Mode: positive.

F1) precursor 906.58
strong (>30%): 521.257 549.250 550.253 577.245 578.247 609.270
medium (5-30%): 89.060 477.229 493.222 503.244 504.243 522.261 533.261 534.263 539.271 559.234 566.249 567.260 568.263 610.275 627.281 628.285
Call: Fragments with one fitting formula: 89.060 C4H9O2+. Observed at 594 s.

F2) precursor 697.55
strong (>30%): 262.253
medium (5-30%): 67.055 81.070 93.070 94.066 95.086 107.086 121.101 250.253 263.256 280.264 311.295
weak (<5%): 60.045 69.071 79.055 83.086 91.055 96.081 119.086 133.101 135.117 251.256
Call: Fragments with one fitting formula: 121.101 C9H13+, 107.086 C8H11+, 95.086 C7H11+, 94.066 C6H8N+, 93.070 C7H9+, 81.070 C6H9+, 67.055 C5H7+. Observed at 535 s.

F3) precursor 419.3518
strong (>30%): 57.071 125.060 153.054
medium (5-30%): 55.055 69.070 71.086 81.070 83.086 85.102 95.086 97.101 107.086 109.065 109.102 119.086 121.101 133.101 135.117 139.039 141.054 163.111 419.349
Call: Fragments with one fitting formula: 139.039 C7H7O3+, 135.117 C10H15+, 133.101 C10H13+, 125.060 C7H9O2+, 121.101 C9H13+, 119.086 C9H11+, 109.102 C8H13+, 109.065 C7H9O+, 107.086 C8H11+, 97.101 C7H13+, 95.086 C7H11+, 85.102 C6H13+, 83.086 C6H11+, 81.070 C6H9+, 71.086 C5H11+, 69.070 C5H9+, 57.071 C4H9+, 55.055 C4H7+. Observed at 473 s.

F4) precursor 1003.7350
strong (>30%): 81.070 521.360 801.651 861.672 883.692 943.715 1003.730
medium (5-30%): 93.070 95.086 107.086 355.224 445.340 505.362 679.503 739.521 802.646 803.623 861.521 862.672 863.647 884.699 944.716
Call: Fragments with one fitting formula: 107.086 C8H11+, 95.086 C7H11+, 93.070 C7H9+, 81.070 C6H9+. Observed at 627 s.

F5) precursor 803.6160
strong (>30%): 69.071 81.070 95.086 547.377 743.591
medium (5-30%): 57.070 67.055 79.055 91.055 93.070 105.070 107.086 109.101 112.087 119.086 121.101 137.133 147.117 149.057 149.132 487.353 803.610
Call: Fragments with one fitting formula: 149.132 C11H17+, 147.117 C11H15+, 137.133 C10H17+, 121.101 C9H13+, 119.086 C9H11+, 112.087 C5H10N3+, 109.101 C8H13+, 107.086 C8H11+, 105.070 C8H9+, 95.086 C7H11+, 93.070 C7H9+, 91.055 C7H7+, 81.070 C6H9+, 79.055 C6H7+, 69.071 C5H9+, 67.055 C5H7+, 57.070 C4H9+. Observed at 613 s.

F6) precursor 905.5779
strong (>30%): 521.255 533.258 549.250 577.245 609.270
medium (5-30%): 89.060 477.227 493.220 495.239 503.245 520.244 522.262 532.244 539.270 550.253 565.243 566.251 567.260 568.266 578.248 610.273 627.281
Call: Fragments with one fitting formula: 89.060 C4H9O2+. Observed at 592 s.

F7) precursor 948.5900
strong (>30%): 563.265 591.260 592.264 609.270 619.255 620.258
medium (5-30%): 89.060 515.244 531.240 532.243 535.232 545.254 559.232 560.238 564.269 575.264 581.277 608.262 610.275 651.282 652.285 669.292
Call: Fragments with one fitting formula: 89.060 C4H9O2+. Observed at 634 s.

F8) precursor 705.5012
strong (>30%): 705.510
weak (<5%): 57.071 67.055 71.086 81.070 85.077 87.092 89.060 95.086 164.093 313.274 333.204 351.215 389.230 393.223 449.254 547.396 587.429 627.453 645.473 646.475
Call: Fragments with one fitting formula: 164.093 C7H10N5+, 95.086 C7H11+, 89.060 C4H9O2+, 87.092 C4H11N2+, 85.077 C4H9N2+, 81.070 C6H9+, 71.086 C5H11+, 67.055 C5H7+, 57.071 C4H9+. Observed at 506 s.

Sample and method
Organism or sample type: Euphorbiaceae
Mass spectrometer: Q-Exactive Plus
Preparation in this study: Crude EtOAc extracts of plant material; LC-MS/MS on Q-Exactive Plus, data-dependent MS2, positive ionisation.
Extract: ethyl acetate
Method: Q-Exactive Plus, ddMS2, positive mode
Material: plant crude extract
Setting: New Caledonia
Data set: New Caledonian Euphorbiaceae part2
Accession: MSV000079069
